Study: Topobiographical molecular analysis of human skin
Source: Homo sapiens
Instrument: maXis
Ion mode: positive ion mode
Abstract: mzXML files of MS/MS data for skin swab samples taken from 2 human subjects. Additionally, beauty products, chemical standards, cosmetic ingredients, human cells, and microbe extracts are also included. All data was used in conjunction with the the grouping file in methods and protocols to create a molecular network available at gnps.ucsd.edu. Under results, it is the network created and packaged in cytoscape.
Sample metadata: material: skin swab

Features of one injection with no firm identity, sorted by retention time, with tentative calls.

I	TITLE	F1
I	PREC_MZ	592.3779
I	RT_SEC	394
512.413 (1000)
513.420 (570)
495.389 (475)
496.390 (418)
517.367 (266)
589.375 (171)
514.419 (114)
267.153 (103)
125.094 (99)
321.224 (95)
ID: Ion formula probably C26H58NO11S+. This scan alone may not settle the call.

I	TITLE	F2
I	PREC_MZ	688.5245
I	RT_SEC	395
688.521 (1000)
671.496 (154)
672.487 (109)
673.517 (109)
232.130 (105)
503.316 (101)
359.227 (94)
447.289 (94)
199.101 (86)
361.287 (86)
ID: Ion formula probably C34H74NO12+. This scan alone may not settle the call. Estimated probability 0.86.
Assigned peaks: m/z 232.130 C14H18NO2+ | m/z 361.287 C27H37+ | m/z 671.496 C34H71O12+ | m/z 672.487 C33H70NO12+ | m/z 688.521 precursor

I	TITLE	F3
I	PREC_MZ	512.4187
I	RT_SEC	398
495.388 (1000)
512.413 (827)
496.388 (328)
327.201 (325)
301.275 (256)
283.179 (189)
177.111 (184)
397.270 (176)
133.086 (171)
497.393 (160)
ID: Ion C26H58NO8+, likely [M+NH4]+ of C26H54O8; structure open.

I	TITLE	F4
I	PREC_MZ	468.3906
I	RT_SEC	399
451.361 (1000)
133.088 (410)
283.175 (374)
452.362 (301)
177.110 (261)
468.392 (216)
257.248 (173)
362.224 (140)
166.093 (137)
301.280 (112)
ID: Ion formula probably C24H54NO7+. This scan alone may not settle the call. Estimated probability 0.71.
Assigned peaks: m/z 257.248 C16H33O2+ | m/z 283.175 C12H27O7+ | m/z 451.361 C24H51O7+

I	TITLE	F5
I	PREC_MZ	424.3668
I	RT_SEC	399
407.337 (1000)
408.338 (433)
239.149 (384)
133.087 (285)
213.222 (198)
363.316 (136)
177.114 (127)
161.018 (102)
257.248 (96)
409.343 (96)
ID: Ion formula probably C22H50NO6+. Estimated probability 0.80.
Assigned peaks: m/z 213.222 C14H29O+ | m/z 239.149 C10H23O6+ | m/z 407.337 C22H47O6+

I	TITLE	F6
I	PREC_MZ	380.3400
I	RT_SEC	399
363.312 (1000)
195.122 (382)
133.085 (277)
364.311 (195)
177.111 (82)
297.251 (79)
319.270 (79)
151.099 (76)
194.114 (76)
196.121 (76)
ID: [M+NH4]+ of C20H42O5; a weak lead is 3,6,9,12-Tetraoxatetracosan-1-ol, CCCCCCCCCCCCOCCOCCOCCOCCO or something close to it. Estimated probability 0.58.
Possible structures for C20H42O5 [M+NH4]+ (probability): 3,6,9,12-Tetraoxatetracosan-1-ol, CCCCCCCCCCCCOCCOCCOCCOCCO 58% | 2-[2-[2-[2-(10-methylundecoxy)ethoxy]ethoxy]ethoxy]ethanol, CC(C)CCCCCCCCCOCCOCCOCCOCCO 8% | 2-[2-[2-[2-(3-methylundecoxy)ethoxy]ethoxy]ethoxy]ethanol, CCCCCCCCC(C)CCOCCOCCOCCOCCO 3% | 2-[2-[2-[2-(9-methylundecoxy)ethoxy]ethoxy]ethoxy]ethanol, CCC(C)CCCCCCCCOCCOCCOCCOCCO 3% | 2-[2-[2-[2-(5-methylundecoxy)ethoxy]ethoxy]ethoxy]ethanol, CCCCCCC(C)CCCCOCCOCCOCCOCCO 3% | something else 25%
Assigned peaks: m/z 195.122 C8H19O5+ | m/z 363.312 C20H43O5+

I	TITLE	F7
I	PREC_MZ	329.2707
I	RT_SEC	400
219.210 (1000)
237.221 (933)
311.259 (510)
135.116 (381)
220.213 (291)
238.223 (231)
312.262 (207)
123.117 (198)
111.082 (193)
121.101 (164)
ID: Likely the lipid MG 16:1 (C19H36O4, [M+H]+). Estimated probability 0.80.
Assigned peaks: m/z 111.082 C7H11O+ | m/z 121.101 C9H13+ | m/z 123.117 C9H15+ | m/z 135.116 C10H15+ | m/z 219.210 C16H27+ | m/z 237.221 C16H29O+ | m/z 311.259 C19H35O3+

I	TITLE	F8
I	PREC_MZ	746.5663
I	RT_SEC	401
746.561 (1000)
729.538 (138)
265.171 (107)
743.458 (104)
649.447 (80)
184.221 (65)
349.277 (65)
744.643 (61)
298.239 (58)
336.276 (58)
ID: Ion formula probably C37H80NO13+. This scan alone may not settle the call.

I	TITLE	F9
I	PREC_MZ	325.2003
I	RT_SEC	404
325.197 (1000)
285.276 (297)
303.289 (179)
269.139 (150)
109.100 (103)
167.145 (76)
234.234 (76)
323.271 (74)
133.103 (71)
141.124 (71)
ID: The ion is C16H30NaO5+. Another ion of the same compound would help confirm this.

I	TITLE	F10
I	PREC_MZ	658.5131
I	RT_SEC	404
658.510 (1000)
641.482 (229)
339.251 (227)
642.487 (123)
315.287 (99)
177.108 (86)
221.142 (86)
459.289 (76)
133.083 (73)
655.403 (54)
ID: The ion is C33H72NO11+. This scan alone may not settle the call. Estimated probability 0.93.
Assigned peaks: m/z 133.083 C6H13O3+ | m/z 315.287 C19H39O3+ | m/z 339.251 C20H35O4+ | m/z 641.482 C33H69O11+ | m/z 658.510 precursor

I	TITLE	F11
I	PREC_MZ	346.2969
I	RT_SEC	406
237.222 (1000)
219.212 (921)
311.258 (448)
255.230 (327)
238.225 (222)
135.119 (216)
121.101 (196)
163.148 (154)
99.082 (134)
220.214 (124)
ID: Ion C19H40NO4+, likely [M+NH4]+ of C19H36O4; structure open. Likely class: Glycerolipids. Estimated probability 0.95.
Assigned peaks: m/z 99.082 C6H11O+ | m/z 121.101 C9H13+ | m/z 163.148 C12H19+ | m/z 219.212 C16H27+ | m/z 237.222 C16H29O+ | m/z 255.230 C16H31O2+ | m/z 311.258 C19H35O3+

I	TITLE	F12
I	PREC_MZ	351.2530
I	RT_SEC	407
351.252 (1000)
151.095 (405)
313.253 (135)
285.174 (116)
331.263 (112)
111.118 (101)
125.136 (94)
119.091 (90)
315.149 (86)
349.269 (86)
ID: The ion is C19H36NaO4+. Another ion of the same compound would help confirm this.

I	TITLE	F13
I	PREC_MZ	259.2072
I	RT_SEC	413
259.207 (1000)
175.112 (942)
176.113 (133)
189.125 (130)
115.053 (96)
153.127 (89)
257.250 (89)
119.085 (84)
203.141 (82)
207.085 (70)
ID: Tentatively Tonalide, CC(=O)c1cc2c(cc1C)C(C)(C)C(C)CC2(C)C (C18H26O, [M+H]+). Estimated probability 0.58.
Possible structures for C18H26O [M+H]+ (probability): Tonalide, CC(=O)c1cc2c(cc1C)C(C)(C)C(C)CC2(C)C 58% | Versalide, CCc1cc2c(cc1C(C)=O)C(C)(C)CCC2(C)C 5% | traseolide, CC(=O)c1cc2c(cc1C)C(C)(C)C(C)C2C(C)C 4% | CC(=O)c1cc2c(cc1C)C(C)(C)CC(C)C2(C)C 4% | something else 29%
Assigned peaks: m/z 115.053 C9H7+ | m/z 119.085 C9H11+ | m/z 153.127 C10H17O+ | m/z 175.112 C12H15O+ | m/z 189.125 C13H17O+ | m/z 203.141 C14H19O+ | m/z 259.207 precursor

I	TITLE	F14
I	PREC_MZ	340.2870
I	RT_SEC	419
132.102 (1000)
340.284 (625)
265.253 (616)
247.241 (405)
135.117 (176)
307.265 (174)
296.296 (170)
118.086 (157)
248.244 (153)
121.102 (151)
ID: Ion formula probably C20H38NO3+. Estimated probability 0.80.
Assigned peaks: m/z 118.086 C5H12NO2+ | m/z 121.102 C9H13+ | m/z 132.102 C6H14NO2+ | m/z 135.117 C10H15+ | m/z 247.241 C18H31+ | m/z 265.253 C18H33O+ | m/z 296.296 C19H38NO+ | m/z 340.284 precursor

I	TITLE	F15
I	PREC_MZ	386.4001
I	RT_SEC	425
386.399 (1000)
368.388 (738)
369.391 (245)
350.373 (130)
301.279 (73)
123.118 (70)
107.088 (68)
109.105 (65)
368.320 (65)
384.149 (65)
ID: Ion formula probably C24H52NO2+. Estimated probability 0.82.
Assigned peaks: m/z 350.373 C24H48N+ | m/z 368.388 C24H50NO+ | m/z 386.399 precursor

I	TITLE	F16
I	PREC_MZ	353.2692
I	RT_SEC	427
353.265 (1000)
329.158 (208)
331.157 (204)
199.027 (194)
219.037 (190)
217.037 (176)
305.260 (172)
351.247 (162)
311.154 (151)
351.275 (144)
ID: Ion formula probably C21H37O4+. This scan alone may not settle the call. Much of the strong signal is not assigned to this ion.

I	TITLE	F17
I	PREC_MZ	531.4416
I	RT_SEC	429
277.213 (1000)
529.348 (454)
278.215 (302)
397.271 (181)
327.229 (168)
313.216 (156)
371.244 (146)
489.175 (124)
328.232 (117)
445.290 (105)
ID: The ion is C32H60NaO4+. Another ion of the same compound would help confirm this. Much of the strong signal is not assigned to this ion.

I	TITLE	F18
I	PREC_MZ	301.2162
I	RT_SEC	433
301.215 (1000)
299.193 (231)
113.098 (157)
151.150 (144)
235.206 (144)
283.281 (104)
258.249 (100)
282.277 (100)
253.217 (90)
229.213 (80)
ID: Ion formula probably C18H30NaO2+. Another ion of the same compound would help confirm this.

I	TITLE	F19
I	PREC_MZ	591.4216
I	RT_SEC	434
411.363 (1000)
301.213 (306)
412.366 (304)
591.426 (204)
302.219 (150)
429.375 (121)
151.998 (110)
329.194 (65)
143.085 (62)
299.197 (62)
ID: Ion C35H59O7+, likely [M+H]+ of C35H58O7; structure open. This scan alone may not settle the call. Estimated probability 0.74.
Possible structures for C35H58O7 [M+H]+ (probability): CCC(CCC(C)C1CCC2C3C(=O)C=C4CC(OC5OC(CO)C(O)C(O)C5O)CCC4(C)C3CCC12C)C(C)C 33% | something else 67%
Assigned peaks: m/z 143.085 C11H11+ | m/z 299.197 C20H27O2+ | m/z 301.213 C20H29O2+ | m/z 329.194 C17H29O6+ | m/z 411.363 C29H47O+ | m/z 429.375 C29H49O2+ | m/z 591.426 precursor

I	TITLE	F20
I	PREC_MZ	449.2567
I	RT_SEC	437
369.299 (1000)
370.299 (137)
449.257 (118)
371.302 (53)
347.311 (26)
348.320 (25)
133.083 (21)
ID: [M+Na]+ of C20H42O7S; probably 2-[2-(2-tetradecoxyethoxy)ethoxy]ethyl hydrogen sulfate, CCCCCCCCCCCCCCOCCOCCOCCOS(=O)(=O)O or a near isomer. Estimated probability 0.76.
Possible structures for C20H42O7S [M+Na]+ (probability): 2-[2-(2-tetradecoxyethoxy)ethoxy]ethyl hydrogen sulfate, CCCCCCCCCCCCCCOCCOCCOCCOS(=O)(=O)O 76% | something else 24%
Assigned peaks: m/z 369.299 C20H42NaO4+ | m/z 449.257 precursor

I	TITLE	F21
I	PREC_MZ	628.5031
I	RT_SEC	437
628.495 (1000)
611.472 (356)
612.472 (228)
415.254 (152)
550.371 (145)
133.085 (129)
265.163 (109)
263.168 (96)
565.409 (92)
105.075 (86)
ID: Ion formula probably C32H70NO10+. This scan alone may not settle the call.

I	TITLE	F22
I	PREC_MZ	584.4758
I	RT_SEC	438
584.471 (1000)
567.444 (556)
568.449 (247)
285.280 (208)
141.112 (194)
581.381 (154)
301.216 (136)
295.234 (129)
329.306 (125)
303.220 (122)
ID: The ion is C30H66NO9+. This scan alone may not settle the call.

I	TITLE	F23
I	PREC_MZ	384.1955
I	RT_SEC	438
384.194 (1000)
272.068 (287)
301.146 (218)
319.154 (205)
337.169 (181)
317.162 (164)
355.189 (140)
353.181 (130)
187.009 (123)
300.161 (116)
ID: Ion formula probably C24H27NNaO2+. Another ion of the same compound would help confirm this.

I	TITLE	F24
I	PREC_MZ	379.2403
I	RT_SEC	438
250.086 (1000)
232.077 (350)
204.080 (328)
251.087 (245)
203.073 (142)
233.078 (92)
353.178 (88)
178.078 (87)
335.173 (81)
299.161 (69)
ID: Tentatively Octocrylene, CCCCC(CC)COC(=O)C(C#N)=C(c1ccccc1)c1ccccc1 (C24H27NO2, [M+NH4]+). Estimated probability 0.52.
Possible structures for C24H27NO2 [M+NH4]+ (probability): Octocrylene, CCCCC(CC)COC(=O)C(C#N)=C(c1ccccc1)c1ccccc1 52% | something else 48%
Assigned peaks: m/z 204.080 C15H10N+ | m/z 250.086 C16H12NO2+ | m/z 335.173 C21H23N2O2+

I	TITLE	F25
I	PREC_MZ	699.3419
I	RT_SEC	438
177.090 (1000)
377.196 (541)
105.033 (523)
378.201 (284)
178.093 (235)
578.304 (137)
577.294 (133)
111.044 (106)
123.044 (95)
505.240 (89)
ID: Ion formula probably C38H51O12+. Another ion of the same compound would help confirm this. Estimated probability 0.72.
Assigned peaks: m/z 105.033 C7H5O+ | m/z 111.044 C6H7O2+ | m/z 123.044 C7H7O2+ | m/z 177.090 C11H13O2+ | m/z 377.196 C21H29O6+ | m/z 505.240 C27H37O9+ | m/z 577.294 C31H45O10+

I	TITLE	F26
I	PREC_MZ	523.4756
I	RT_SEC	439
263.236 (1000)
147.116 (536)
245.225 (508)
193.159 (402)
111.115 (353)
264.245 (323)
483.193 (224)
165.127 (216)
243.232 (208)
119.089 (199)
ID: Ion formula probably C33H63O4+. Estimated probability 0.58.
Assigned peaks: m/z 111.115 C8H15+ | m/z 147.116 C11H15+ | m/z 165.127 C11H17O+ | m/z 193.159 C13H21O+ | m/z 243.232 C15H31O2+ | m/z 245.225 C18H29+ | m/z 263.236 C18H31O+

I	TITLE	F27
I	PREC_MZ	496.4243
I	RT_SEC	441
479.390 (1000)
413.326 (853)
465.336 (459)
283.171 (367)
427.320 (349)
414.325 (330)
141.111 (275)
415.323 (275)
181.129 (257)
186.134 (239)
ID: Ion formula probably C26H58NO7+. This scan alone may not settle the call. Much of the strong signal is not assigned to this ion.

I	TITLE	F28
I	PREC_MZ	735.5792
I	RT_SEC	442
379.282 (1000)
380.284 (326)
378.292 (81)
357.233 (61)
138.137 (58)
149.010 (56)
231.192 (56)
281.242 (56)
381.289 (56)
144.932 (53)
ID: Ion formula probably C42H80NaO8+. This scan alone may not settle the call. Estimated probability 0.76.
Assigned peaks: m/z 231.192 C13H27O3+ | m/z 281.242 C16H34NaO2+

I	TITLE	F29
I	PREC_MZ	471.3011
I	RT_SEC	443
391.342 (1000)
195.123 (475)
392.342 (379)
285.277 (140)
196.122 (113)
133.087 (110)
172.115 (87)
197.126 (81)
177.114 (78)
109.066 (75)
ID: [M+H]+ of C22H46O8S; a weak lead is CCCCCCCCCCCCCCOCCOCCOCCOCCOS(=O)(=O)O or something close to it. This scan alone may not settle the call. Estimated probability 0.61.
Possible structures for C22H46O8S [M+H]+ (probability): CCCCCCCCCCCCCCOCCOCCOCCOCCOS(=O)(=O)O 61% | something else 39%
Assigned peaks: m/z 109.066 C7H9O+ | m/z 133.087 C6H13O3+ | m/z 195.123 C8H19O5+ | m/z 285.277 C18H37O2+ | m/z 391.342 C22H47O5+

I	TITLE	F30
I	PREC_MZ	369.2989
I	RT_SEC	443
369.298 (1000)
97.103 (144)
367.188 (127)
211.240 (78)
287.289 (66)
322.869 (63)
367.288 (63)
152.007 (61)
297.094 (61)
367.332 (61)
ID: Ion formula probably C22H41O4+. This scan alone may not settle the call.

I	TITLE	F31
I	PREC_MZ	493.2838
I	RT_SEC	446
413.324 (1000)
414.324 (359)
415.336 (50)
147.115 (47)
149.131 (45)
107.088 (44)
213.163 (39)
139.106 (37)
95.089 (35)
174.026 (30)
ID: Ion formula probably C22H46NaO8S+. This scan alone may not settle the call. Estimated probability 0.73.
Possible structures for C22H46O8S [M+Na]+ (probability): CCCCCCCCCCCCCCOCCOCCOCCOCCOS(=O)(=O)O 32% | something else 68%
Assigned peaks: m/z 413.324 C22H46NaO5+

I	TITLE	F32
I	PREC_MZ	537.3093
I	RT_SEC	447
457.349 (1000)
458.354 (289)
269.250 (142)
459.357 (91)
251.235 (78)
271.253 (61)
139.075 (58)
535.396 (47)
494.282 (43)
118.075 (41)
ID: [M+Na]+ of C24H50O9S; a weak lead is CCCCCCCCCCCCCCOCCOCCOCCOCCOCCOS(=O)(=O)O or something close to it. Another ion of the same compound would help confirm this. Estimated probability 0.53.
Assigned peaks: m/z 139.075 C8H11O2+ | m/z 457.349 C24H50NaO6+

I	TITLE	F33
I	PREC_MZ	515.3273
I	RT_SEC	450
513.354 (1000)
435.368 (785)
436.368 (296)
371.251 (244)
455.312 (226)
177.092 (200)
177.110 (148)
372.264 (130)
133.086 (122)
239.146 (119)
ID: The ion is C24H51O9S+. This scan alone may not settle the call.

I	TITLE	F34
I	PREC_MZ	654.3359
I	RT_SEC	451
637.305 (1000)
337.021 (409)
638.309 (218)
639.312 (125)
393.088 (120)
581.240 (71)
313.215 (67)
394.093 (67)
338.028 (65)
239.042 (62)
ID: Ion formula probably C33H54NO8P2+. This spectrum alone may not be enough to confirm it. Estimated probability 0.54.
Possible structures for C33H50O8P2 [M+NH4]+ (probability): CC(C)(C)c1ccc(OP2(=O)OCC3(CO2)COP(=O)(Oc2ccc(C(C)(C)C)cc2C(C)(C)C)OC3)c(C(C)(C)C)c1 25% | something else 75%
Assigned peaks: m/z 239.042 C4H17O7P2+ | m/z 394.093 C18H22NO5P2+ | m/z 581.240 C29H43O8P2+ | m/z 637.305 C33H51O8P2+
